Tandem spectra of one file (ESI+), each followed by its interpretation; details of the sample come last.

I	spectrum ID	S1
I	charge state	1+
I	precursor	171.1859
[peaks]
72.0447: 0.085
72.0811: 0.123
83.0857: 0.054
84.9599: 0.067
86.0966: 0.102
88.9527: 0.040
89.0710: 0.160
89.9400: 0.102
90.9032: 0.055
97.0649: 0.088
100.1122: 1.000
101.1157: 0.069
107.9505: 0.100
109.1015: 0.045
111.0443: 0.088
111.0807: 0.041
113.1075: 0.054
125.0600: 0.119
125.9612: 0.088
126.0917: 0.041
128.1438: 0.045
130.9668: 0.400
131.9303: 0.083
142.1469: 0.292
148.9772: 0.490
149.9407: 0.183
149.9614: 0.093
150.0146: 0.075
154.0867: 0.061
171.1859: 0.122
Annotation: Ion formula C10H23N2+; adduct and structure open. A better scan would help confirm this. Observed at 0.9 min.

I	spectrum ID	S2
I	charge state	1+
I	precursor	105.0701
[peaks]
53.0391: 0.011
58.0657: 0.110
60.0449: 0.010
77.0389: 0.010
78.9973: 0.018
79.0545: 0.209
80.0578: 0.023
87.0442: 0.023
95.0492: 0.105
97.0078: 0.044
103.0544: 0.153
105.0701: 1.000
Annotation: Ion formula C8H9+; adduct and structure open. A better scan would help confirm this. Observed at 0.9 min.

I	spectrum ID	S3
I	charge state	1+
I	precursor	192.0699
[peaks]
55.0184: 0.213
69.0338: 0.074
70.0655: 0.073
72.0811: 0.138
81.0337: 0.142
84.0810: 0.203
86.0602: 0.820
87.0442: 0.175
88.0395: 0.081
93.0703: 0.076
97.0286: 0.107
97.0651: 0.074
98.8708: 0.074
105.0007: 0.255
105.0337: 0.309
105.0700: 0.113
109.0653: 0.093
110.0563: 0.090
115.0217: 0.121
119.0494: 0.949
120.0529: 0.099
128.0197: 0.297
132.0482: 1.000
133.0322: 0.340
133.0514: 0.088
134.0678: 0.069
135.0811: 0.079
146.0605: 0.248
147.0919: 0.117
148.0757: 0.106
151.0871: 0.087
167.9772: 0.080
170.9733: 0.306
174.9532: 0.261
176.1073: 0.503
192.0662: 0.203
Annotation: [M+H]+ of C7H13NO3S; best candidate, uncertain: 3-(2-acetamidoethylsulfanyl)propanoic acid, CC(=O)NCCSCCC(=O)O. Observed at 0.8 min.
Peak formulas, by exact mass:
55.0184 C3H3O+
69.0338 C4H5O+
70.0655 C4H8N+
72.0811 C4H10N+
81.0337 C5H5O+
84.0810 C5H10N+
86.0602 C4H8NO+
87.0442 C4H7O2+
88.0395 C3H6NO2+
93.0703 C7H9+ loss of H5NO3S
97.0286 C5H5O2+ loss of C2H9NOS
97.0651 C6H9O+ loss of CH5NO2S
105.0007 C3H5O2S+ loss of C4H9NO
105.0337 C7H5O+ loss of H9NO2S
109.0653 C7H9O+ loss of H5NO2S
115.0217 C5H7OS+ loss of C2H7NO2
132.0482 C5H10NOS+ loss of C2H4O2
133.0322 C5H9O2S+ loss of C2H5NO
Candidates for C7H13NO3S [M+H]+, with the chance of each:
3-(2-acetamidoethylsulfanyl)propanoic acid, CC(=O)NCCSCCC(=O)O (0.62)
none of these (0.38)

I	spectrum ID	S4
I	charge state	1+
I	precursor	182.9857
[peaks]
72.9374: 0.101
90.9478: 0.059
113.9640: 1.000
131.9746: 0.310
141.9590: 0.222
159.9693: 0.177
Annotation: Reads as inorganic or metal-containing ion. Observed at 0.9 min.

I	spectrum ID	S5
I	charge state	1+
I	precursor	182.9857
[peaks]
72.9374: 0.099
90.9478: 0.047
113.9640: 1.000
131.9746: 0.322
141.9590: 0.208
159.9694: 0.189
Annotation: Reads as inorganic or metal-containing ion. Observed at 0.7 min.

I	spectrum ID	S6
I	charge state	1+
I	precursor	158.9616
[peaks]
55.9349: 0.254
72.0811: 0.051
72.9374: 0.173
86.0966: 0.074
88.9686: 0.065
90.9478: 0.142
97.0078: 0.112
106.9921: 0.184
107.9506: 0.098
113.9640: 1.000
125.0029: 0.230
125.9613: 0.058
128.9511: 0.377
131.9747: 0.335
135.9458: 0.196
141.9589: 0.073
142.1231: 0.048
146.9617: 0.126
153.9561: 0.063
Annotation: Reads as inorganic or metal-containing ion. Observed at 0.8 min.

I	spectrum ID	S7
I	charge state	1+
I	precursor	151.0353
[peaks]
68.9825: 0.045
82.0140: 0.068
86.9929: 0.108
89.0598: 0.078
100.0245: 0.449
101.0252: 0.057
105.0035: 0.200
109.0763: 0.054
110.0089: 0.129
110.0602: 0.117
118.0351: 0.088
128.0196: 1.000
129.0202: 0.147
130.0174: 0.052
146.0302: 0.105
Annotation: Probably not a sample metabolite as such: magnesium adduct ion, MgC5H7N2O2+. Observed at 0.7 min.

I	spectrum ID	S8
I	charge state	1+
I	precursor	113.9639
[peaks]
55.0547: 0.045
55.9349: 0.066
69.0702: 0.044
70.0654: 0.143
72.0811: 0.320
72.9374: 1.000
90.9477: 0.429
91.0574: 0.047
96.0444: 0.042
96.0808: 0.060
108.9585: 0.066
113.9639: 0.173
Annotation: Probably not a sample metabolite as such: iron adduct ion, FeC2H4NO+. Observed at 0.7 min.

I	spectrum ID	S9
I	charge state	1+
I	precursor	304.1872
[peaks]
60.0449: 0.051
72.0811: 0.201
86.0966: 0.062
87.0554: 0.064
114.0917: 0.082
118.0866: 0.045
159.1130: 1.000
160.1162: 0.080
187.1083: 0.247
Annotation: Tentatively Ser-Val-Val, CC(C)C(NC(=O)C(NC(=O)C(N)CO)C(C)C)C(=O)O or a related isomer (C13H25N3O5, [M+H]+). Likely class: Polypeptides. Observed at 0.8 min.
Peak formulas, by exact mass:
60.0449 C2H6NO+
72.0811 C4H10N+
86.0966 C5H12N+
87.0554 C3H7N2O+
114.0917 C6H12NO+
118.0866 C5H12NO2+
159.1130 C7H15N2O2+
187.1083 C8H15N2O3+
Candidates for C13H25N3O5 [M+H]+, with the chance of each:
Ser-Val-Val, CC(C)C(NC(=O)C(NC(=O)C(N)CO)C(C)C)C(=O)O (0.66)
none of these (0.34)

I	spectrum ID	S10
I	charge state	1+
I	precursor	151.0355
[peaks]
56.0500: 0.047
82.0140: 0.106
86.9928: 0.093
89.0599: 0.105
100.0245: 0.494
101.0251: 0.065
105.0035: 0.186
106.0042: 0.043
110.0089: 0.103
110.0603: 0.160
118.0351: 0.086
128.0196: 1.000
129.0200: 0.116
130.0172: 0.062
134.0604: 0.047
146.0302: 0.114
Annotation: Probably not a sample metabolite as such: magnesium adduct ion, MgC5H7N2O2+. Observed at 0.9 min.

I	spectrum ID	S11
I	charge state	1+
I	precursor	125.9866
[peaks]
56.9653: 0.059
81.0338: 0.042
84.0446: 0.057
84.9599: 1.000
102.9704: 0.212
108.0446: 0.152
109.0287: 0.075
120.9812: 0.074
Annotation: Probably not a sample metabolite as such: calcium adduct ion, CaC3H4NO2+. Observed at 1.0 min.

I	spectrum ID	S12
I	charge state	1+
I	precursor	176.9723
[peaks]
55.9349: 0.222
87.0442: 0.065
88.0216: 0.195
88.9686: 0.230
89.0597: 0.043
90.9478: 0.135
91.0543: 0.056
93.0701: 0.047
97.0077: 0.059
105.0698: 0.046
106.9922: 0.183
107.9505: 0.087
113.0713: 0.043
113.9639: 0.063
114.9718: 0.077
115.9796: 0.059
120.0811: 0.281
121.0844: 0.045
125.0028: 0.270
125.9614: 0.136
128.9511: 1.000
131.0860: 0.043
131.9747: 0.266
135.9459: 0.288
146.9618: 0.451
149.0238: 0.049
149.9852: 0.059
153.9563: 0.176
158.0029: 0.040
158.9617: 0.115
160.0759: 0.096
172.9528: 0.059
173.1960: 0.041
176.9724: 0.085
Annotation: Reads as inorganic or metal-containing ion. Observed at 0.9 min.

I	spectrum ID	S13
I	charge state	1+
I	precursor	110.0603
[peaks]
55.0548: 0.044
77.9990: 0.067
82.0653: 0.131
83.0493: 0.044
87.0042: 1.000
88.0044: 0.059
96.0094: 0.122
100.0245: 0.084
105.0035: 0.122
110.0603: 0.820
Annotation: Ion formula C6H8NO+; adduct and structure open. A better scan would help confirm this. Some main peaks are unassigned, so the spectrum may be mixed. Observed at 0.9 min.

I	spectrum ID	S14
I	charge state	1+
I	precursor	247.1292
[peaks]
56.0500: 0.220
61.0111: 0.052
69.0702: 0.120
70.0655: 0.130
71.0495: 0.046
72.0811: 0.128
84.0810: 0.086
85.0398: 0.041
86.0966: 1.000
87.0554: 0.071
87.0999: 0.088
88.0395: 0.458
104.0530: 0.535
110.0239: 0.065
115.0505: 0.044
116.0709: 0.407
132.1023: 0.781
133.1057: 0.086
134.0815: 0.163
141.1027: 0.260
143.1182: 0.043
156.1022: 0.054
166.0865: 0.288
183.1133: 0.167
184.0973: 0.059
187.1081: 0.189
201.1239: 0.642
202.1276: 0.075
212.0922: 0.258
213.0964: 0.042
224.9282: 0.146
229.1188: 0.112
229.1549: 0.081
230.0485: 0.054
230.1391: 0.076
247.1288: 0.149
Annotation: Tentatively Asp-Ile, CCC(C)C(NC(=O)C(N)CC(=O)O)C(=O)O or a related isomer (C10H18N2O5, [M+H]+). Likely class: Carboxylic acids and derivatives. Observed at 0.7 min.
Peak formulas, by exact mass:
56.0500 C3H6N+
69.0702 C5H9+
70.0655 C4H8N+
71.0495 C4H7O+
72.0811 C4H10N+
84.0810 C5H10N+
85.0398 C3H5N2O+
86.0966 C5H12N+
87.0554 C3H7N2O+
88.0395 C3H6NO2+
110.0239 C5H4NO2+
115.0505 C4H7N2O2+
116.0709 C5H10NO2+
132.1023 C6H14NO2+
134.0815 C5H12NO3+
141.1027 C7H13N2O+
143.1182 C7H15N2O+
156.1022 C8H14NO2+ loss of C2H5NO3
166.0865 C9H12NO2+ loss of CH7NO3
183.1133 C9H15N2O2+ loss of CH2O2 + H2O
184.0973 C9H14NO3+ loss of CH5NO2
187.1081 C8H15N2O3+ loss of C2H4O2
201.1239 C9H17N2O3+ loss of CH2O2
212.0922 C10H14NO4+ loss of H2O + NH3
229.1188 C10H17N2O4+ loss of H2O
247.1288 C10H19N2O5+ (precursor)
Candidates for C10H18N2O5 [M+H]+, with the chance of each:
Asp-Ile, CCC(C)C(NC(=O)C(N)CC(=O)O)C(=O)O (0.62)
aspartylleucine, CC(C)CC(NC(=O)C(N)CC(=O)O)C(=O)O (0.11)
none of these (0.27)

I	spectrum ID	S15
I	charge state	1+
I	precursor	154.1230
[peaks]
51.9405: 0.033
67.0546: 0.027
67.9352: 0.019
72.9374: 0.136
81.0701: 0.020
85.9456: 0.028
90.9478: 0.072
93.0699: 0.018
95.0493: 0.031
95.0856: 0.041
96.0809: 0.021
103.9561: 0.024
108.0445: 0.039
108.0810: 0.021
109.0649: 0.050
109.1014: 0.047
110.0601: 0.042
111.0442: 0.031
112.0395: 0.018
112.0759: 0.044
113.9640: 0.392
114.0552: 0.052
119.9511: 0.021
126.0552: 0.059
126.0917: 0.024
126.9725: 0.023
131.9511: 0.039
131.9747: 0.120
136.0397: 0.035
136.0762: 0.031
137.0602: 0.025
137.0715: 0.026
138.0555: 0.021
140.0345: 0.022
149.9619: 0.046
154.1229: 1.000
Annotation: Tentative composition C9H16NO+. A better scan would help confirm this. Observed at 0.9 min.

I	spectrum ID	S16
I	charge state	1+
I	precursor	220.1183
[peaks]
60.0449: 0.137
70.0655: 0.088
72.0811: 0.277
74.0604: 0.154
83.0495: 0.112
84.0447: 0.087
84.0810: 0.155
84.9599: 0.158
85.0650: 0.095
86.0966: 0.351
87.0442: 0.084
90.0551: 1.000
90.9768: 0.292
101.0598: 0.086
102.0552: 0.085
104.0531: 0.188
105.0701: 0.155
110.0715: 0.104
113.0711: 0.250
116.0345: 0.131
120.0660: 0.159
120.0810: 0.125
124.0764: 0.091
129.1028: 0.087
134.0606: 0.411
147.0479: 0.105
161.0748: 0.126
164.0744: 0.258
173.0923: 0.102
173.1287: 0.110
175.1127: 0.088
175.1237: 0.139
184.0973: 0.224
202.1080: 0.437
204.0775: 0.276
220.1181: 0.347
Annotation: Likely formula C9H17NO5 ([M+H]+, ion C9H18NO5+). Observed at 0.8 min.
Peak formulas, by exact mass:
60.0449 C2H6NO+
70.0655 C4H8N+
72.0811 C4H10N+
74.0604 C3H8NO+
83.0495 C5H7O+
84.0447 C4H6NO+
84.0810 C5H10N+
85.0650 C5H9O+
86.0966 C5H12N+
87.0442 C4H7O2+
90.0551 C3H8NO2+
101.0598 C5H9O2+
102.0552 C4H8NO2+
105.0701 C8H9+
116.0345 C4H6NO3+
120.0660 C4H10NO3+
120.0810 C8H10N+
124.0764 C7H10NO+ loss of C2H8O4
134.0606 C8H8NO+ loss of CH10O4
184.0973 C9H14NO3+ loss of 2 H2O
202.1080 C9H16NO4+ loss of H2O
220.1181 C9H18NO5+ (precursor)
Candidates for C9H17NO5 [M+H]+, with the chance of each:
pantothenic acid, CC(C)(CO)C(O)C(=O)NCCC(=O)O (0.38)
Boc-Thr-OH, CC(O)C(NC(=O)OC(C)(C)C)C(=O)O (0.04)
COC(=O)CNC(=O)C(O)C(C)(C)CO (0.04)
none of these (0.54)

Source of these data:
Sample origin: Homo sapiens
MS platform: Q Exactive
Preparation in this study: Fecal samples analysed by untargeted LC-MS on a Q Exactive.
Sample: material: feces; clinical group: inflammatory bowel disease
Project: IBD Stool Samples Metabolomics
MassIVE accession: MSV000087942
